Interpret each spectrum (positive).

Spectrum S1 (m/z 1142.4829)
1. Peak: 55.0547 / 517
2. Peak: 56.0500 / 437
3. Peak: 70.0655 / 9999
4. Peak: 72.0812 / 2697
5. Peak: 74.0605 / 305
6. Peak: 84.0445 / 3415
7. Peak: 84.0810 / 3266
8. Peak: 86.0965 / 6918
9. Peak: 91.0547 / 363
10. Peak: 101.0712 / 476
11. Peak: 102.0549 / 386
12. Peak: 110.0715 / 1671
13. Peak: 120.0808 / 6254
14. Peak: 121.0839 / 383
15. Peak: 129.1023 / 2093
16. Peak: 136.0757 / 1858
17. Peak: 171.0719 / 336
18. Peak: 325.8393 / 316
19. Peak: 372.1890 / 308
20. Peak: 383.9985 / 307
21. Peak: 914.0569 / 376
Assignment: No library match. Formula: undetermined. By mass alone: 136.0757 C8H10NO+, 129.1023 C6H13N2O+, 120.0808 C8H10N+, 110.0715 C5H8N3+, 86.0965 C5H12N+, 84.0810 C5H10N+, 84.0445 C4H6NO+, 72.0812 C4H10N+, 70.0655 C4H8N+, 55.0547 C4H7+. RT = 280 s

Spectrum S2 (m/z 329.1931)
1. Peak: 70.0655 / 3921 C4H8N+
2. Peak: 114.1028 / 559 C5H12N3+
3. Peak: 116.0709 / 670 C5H10NO2+
4. Peak: 127.0866 / 2514 C6H11N2O+
5. Peak: 175.1187 / 5541 C6H15N4O2+
6. Peak: 185.1844 / 547
7. Peak: 312.1661 / 787 C13H22N5O4+ loss of NH3
8. Peak: 329.1926 / 9999 precursor
Assignment: Tentatively H-Gly-Pro-Arg-OH, NCC(=O)N1CCCC1C(=O)NC(CCCN=C(N)N)C(=O)O or a related isomer (C13H24N6O4, [M+H]+). Likely class: Polypeptides. Confidence 0.70. RT = 146 s.
Structure candidates for C13H24N6O4 [M+H]+, most likely first: 70% H-Gly-Pro-Arg-OH, NCC(=O)N1CCCC1C(=O)NC(CCCN=C(N)N)C(=O)O; 30% other

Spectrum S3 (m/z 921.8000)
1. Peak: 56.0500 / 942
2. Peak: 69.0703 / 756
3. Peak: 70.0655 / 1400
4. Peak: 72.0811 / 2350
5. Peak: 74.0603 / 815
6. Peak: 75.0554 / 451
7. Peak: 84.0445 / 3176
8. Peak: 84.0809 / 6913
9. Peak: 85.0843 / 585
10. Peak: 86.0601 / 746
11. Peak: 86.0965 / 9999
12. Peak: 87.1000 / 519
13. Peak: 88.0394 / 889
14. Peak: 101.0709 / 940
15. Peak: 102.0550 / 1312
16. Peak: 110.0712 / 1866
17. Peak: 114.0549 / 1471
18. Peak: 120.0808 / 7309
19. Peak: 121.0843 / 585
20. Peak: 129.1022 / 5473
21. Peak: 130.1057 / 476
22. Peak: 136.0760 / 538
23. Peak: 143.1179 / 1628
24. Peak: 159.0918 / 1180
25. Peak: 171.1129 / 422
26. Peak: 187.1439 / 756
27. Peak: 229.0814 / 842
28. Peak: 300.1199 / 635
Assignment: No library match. Formula: undetermined. By mass alone: 159.0918 C10H11N2+, 143.1179 C7H15N2O+, 136.0760 C8H10NO+, 129.1022 C6H13N2O+, 120.0808 C8H10N+, 114.0549 C5H8NO2+, 110.0712 C5H8N3+, 102.0550 C4H8NO2+, 101.0709 C4H9N2O+, 88.0394 C3H6NO2+, 86.0965 C5H12N+, 86.0601 C4H8NO+, 84.0809 C5H10N+, 84.0445 C4H6NO+, 74.0603 C3H8NO+, 72.0811 C4H10N+, 70.0655 C4H8N+, 69.0703 C5H9+, 56.0500 C3H6N+. RT = 252 s

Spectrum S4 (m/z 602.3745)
1. Peak: 60.9581 / 548
2. Peak: 89.0598 / 2922 C4H9O2+
3. Peak: 106.1207 / 625
4. Peak: 118.9539 / 591
5. Peak: 129.0512 / 640
6. Peak: 133.0861 / 909 C6H13O3+
7. Peak: 184.8214 / 545
8. Peak: 215.1279 / 9999 C11H19O4+
9. Peak: 252.7766 / 641
10. Peak: 259.1536 / 1294 C13H23O5+
11. Peak: 294.1718 / 669
12. Peak: 314.6859 / 548
13. Peak: 502.5308 / 594
14. Peak: 556.8933 / 694
Assignment: Likely formula C27H52O13 ([M+NH4]+, ion C27H56NO13+). This scan alone may not settle the call. Confidence 0.92. RT = 245 s.
Structure candidates for C27H52O13 [M+NH4]+, most likely first: 13% O=C(O)CCCCCCCC(=O)OCCOCCOCCOCCOCCOCCOCCOCCOCCO (in silico); 6% O=C(CCCCCCCC(=O)OCCOCCOCCOCCOCCO)OCCOCCOCCOCCO (in silico); 81% other

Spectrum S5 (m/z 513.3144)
1. Peak: 70.0655 / 6132 C4H8N+
2. Peak: 86.0966 / 2324 C5H12N+
3. Peak: 112.0869 / 549 C5H10N3+
4. Peak: 115.0868 / 1112 C5H11N2O+
5. Peak: 127.0866 / 1484 C6H11N2O+
6. Peak: 140.0822 / 1227 C6H10N3O+
7. Peak: 152.0820 / 293 C7H10N3O+
8. Peak: 155.0809 / 983 C7H11N2O2+
9. Peak: 157.1338 / 1296 C8H17N2O+
10. Peak: 158.0926 / 1333 C6H12N3O2+
11. Peak: 175.1191 / 421 C6H15N4O2+
12. Peak: 185.1281 / 518 C9H17N2O2+
13. Peak: 212.1397 / 581 C10H18N3O2+
14. Peak: 215.1146 / 1097 C8H15N4O3+
15. Peak: 242.1508 / 413 C11H20N3O3+
16. Peak: 255.1455 / 1805 C11H19N4O3+
17. Peak: 258.8591 / 286
18. Peak: 262.8811 / 345
19. Peak: 269.1607 / 408 C12H21N4O3+
20. Peak: 312.1667 / 2308 C13H22N5O4+
21. Peak: 513.3145 / 9999 precursor
Assignment: Likely formula C22H40N8O6 ([M+H]+, ion C22H41N8O6+). Likely class: Polypeptides. Confidence 0.81. RT = 146 s

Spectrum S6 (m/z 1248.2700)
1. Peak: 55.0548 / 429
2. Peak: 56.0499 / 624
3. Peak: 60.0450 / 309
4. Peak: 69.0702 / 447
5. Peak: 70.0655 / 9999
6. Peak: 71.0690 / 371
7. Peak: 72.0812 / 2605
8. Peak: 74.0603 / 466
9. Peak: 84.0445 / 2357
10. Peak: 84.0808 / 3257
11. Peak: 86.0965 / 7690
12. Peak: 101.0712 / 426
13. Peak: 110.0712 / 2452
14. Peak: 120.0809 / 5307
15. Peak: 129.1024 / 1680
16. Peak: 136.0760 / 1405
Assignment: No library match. Formula: undetermined. By mass alone: 136.0760 C8H10NO+, 129.1024 C6H13N2O+, 120.0809 C8H10N+, 110.0712 C5H8N3+, 86.0965 C5H12N+, 84.0808 C5H10N+, 84.0445 C4H6NO+, 72.0812 C4H10N+, 70.0655 C4H8N+, 56.0499 C3H6N+. RT = 283 s

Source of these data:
Species: Mus musculus
Instrument: Q Exactive
Preparation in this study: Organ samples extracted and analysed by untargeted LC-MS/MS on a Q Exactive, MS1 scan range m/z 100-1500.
Sample metadata: material: heart; sex: female
Title: ABX 3D Mouse Plates 22-28
